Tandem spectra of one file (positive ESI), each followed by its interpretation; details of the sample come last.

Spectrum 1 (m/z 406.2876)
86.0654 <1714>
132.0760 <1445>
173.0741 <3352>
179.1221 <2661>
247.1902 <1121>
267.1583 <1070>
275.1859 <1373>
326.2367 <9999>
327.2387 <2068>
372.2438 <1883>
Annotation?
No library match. No formula scored well. Retention 341 s.

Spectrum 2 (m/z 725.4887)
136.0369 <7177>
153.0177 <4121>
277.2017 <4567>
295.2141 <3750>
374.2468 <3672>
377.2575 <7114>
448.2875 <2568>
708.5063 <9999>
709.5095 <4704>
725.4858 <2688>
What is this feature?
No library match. No formula scored well. Retention 343 s.

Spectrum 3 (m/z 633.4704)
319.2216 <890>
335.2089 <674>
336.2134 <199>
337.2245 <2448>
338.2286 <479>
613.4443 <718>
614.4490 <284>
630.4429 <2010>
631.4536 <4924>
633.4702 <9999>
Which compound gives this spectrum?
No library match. Formula candidates: C33H65N2O9+ (score 0.34, explains 91%). Retention 364 s.

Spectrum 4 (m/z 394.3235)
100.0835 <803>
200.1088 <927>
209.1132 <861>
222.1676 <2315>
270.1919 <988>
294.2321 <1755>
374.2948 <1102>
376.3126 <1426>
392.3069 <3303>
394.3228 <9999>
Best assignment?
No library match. No formula scored well. Precursor loses H2O to 376.3126. Retention 366 s.

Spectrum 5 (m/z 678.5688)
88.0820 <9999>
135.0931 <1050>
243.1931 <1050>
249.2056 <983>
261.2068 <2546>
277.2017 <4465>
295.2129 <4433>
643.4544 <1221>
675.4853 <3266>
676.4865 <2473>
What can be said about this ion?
Best ion formula, uncertain: C41H76NO6+. Much of the strong signal is not assigned to this ion. Retention 392 s.

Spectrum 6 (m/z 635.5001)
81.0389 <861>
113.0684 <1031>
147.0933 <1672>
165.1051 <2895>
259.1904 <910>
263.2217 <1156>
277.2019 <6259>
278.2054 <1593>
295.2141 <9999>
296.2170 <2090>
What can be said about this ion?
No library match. No formula scored well. Retention 439 s.

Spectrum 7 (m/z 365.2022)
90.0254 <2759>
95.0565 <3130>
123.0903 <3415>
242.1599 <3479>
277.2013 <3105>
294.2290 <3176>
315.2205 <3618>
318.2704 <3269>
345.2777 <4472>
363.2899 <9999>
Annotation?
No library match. No formula scored well. Retention 337 s.

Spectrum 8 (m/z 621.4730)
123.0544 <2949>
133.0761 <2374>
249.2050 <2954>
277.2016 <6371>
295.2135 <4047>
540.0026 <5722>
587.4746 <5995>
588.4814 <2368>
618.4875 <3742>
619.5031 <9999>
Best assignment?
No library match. No formula scored well. Low-mass fragments fit 133.0761 C8H9N2+. Retention 401 s.

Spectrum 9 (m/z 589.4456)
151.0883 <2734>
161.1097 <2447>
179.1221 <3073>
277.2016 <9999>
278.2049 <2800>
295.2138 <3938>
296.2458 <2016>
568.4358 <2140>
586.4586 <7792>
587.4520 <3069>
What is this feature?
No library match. No formula scored well. Retention 398 s.

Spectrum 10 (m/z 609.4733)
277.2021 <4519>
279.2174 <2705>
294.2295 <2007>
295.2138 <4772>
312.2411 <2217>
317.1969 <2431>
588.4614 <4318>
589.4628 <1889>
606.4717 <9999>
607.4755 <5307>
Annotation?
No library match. No formula scored well. Retention 372 s.

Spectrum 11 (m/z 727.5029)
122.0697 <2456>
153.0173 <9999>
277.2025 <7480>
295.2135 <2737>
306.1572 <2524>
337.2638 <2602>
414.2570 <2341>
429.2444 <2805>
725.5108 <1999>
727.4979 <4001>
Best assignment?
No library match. No formula scored well. Retention 387 s.

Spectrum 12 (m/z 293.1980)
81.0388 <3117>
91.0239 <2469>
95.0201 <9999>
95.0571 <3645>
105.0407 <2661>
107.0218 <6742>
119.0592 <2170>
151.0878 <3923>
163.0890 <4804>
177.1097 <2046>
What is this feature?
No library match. No formula scored well. Retention 367 s.

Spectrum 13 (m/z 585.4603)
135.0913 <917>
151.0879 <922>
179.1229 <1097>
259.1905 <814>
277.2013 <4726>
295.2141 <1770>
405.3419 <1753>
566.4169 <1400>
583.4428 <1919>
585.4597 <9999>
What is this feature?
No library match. No formula scored well. Low-mass fragments fit 135.0913 C8H11N2+. Retention 399 s.

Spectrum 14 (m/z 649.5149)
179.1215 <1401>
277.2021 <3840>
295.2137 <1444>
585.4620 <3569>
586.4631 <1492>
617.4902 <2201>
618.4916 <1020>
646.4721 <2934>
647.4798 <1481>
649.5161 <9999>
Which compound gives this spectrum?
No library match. No formula scored well. Retention 393 s.

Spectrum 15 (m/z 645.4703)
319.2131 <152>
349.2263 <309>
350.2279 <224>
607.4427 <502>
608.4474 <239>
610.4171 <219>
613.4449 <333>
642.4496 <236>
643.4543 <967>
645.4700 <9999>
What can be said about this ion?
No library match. No formula scored well. Precursor loses CH4O to 613.4449. Retention 406 s.

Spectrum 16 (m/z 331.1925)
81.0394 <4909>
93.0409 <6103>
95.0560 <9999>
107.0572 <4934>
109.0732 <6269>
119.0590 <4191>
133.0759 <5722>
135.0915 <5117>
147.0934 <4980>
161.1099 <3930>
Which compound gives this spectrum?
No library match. No formula scored well. Low-mass fragments fit 135.0915 C8H11N2+, 133.0759 C8H9N2+. Retention 333 s.

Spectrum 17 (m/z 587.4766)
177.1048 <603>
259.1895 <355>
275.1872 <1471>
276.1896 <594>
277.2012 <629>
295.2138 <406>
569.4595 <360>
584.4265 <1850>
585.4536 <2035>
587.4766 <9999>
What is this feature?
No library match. No formula scored well. Retention 418 s.

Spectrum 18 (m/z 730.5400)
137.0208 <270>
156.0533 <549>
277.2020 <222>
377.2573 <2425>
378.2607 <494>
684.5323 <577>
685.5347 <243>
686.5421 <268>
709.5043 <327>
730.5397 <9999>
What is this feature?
Composition C40H77NO8P+; not identified further. A better scan would help confirm this. Retention 343 s.
Peak formulas, by exact mass: 277.2020 C14H29O5+; 377.2573 C22H35NO4+•; 684.5323 C39H75NO6P+; 730.5397 C40H77NO8P+ (precursor)

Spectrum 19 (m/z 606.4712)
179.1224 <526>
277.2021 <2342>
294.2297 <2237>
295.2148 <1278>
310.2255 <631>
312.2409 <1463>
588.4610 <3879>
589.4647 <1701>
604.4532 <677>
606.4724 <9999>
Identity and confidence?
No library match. No formula scored well. Precursor loses H2O to 588.4610. Retention 363 s.

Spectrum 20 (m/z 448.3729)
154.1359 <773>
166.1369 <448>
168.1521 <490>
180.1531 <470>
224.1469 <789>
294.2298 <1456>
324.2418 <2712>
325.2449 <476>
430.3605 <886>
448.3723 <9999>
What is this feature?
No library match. No formula scored well. Precursor loses H2O to 430.3605. Retention 393 s.

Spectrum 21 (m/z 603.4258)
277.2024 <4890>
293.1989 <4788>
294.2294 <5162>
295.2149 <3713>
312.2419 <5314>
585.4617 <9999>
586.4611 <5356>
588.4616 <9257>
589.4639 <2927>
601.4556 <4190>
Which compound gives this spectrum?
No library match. No formula scored well. Retention 367 s.

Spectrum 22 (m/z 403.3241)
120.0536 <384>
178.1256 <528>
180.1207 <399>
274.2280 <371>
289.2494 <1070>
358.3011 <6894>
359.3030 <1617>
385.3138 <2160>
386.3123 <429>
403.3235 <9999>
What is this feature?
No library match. No formula scored well. Precursor loses H2O to 385.3138, CH3NO to 358.3011. Retention 371 s.

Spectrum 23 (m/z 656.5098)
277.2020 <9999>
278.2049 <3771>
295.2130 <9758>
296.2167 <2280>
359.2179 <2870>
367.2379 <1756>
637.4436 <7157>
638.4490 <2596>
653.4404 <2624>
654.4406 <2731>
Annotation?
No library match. No formula scored well. Retention 359 s.

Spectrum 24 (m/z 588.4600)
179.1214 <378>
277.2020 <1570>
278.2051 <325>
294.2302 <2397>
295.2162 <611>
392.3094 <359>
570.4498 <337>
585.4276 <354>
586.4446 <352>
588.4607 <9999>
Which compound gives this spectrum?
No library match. No formula scored well. Precursor loses H2O to 570.4498. Retention 386 s.

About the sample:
Source given for the study: Several mushrooms species
Acquired on: impact HD
Material: mushroom fruiting body tissue
Setting: wild collected, mushroom festival, rural
Extract: methanol
Dataset: Mount Pisgah Mushrooms 2019 Samples
Tags: Mushrooms, Mount Pisgah
MassIVE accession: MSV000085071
